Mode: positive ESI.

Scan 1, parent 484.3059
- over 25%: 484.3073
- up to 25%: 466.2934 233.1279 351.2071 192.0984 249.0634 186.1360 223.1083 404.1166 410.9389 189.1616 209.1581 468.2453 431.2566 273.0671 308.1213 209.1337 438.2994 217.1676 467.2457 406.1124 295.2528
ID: Best ion formula, uncertain: C29H42NO5+. Retention 222 s.

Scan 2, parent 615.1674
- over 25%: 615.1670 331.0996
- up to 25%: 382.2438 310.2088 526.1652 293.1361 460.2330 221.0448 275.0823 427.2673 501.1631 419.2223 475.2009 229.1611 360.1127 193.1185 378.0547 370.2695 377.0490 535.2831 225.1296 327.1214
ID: The ion is C28H32NaO14+. This ion alone may not settle the call. Retention 242 s.

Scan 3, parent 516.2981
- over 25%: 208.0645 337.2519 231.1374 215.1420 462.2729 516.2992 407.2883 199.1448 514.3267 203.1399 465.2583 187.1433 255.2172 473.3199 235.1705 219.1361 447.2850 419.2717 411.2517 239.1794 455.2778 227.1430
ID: The ion is C26H46NO7S+. A better scan would help confirm this. Retention 268 s.

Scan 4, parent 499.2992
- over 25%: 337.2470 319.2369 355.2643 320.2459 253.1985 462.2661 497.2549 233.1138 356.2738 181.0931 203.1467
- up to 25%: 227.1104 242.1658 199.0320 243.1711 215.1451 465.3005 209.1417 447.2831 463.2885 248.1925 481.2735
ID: Losses from the precursor: C6H10O5 to 337.2470, C6H12O6 to 319.2369. No formula scored well. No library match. Retention 270 s.

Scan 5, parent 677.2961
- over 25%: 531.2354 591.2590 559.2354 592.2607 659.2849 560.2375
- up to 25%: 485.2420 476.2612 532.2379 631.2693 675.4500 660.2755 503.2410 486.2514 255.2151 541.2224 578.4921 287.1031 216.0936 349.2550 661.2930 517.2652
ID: Best ion formula, uncertain: C39H41N4O7+. Estimated probability 0.54. Retention 522 s.
Peak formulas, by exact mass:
  216.0936 = C17H12+•
  287.1031 = C15H15N2O4+
  485.2420 = C30H33N2O4+
  559.2354 = C34H31N4O4+
  560.2375 = C31H34N3O7+
  591.2590 = C35H35N4O5+
  631.2693 = C38H37N3O6+•
  659.2849 = C39H39N4O6+

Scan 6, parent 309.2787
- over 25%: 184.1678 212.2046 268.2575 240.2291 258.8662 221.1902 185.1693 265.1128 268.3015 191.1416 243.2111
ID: Best ion formula, uncertain: C20H37O2+. Some main peaks are unassigned, so the spectrum may be mixed. Retention 528 s.

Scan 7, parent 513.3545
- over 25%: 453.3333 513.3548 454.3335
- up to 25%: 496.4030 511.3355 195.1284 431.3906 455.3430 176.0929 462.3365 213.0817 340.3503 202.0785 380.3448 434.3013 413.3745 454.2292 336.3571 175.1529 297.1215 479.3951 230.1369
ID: Best ion formula, uncertain: C30H50NaO5+. Retention 531 s.

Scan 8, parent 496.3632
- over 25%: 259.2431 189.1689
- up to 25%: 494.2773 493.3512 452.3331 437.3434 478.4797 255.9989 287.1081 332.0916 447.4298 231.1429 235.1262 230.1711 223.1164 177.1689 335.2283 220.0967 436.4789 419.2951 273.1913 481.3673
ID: Best ion formula, uncertain: C28H50NO6+. Some main peaks are unassigned, so the spectrum may be mixed. Retention 534 s.

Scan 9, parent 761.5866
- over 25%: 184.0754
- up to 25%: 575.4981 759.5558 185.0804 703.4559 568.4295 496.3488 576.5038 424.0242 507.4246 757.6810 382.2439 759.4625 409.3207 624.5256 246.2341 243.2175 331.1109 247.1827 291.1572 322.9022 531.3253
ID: Tentatively the lipid PC 34:1 (C42H82NO8P, [M+H]+). What was isolated is the M+1 isotope of that ion. Estimated probability 0.63. Retention 535 s.

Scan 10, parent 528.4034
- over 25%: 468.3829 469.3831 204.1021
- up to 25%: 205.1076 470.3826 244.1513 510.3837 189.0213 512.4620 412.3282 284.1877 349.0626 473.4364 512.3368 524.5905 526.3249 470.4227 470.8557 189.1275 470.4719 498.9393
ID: Best ion formula, uncertain: C33H54NO4+. Estimated probability 0.70. Retention 628 s.
Peak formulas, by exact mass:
  204.1021 = C12H14NO2+
  468.3829 = C31H50NO2+

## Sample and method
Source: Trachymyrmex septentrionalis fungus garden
Instrument: maXis
Run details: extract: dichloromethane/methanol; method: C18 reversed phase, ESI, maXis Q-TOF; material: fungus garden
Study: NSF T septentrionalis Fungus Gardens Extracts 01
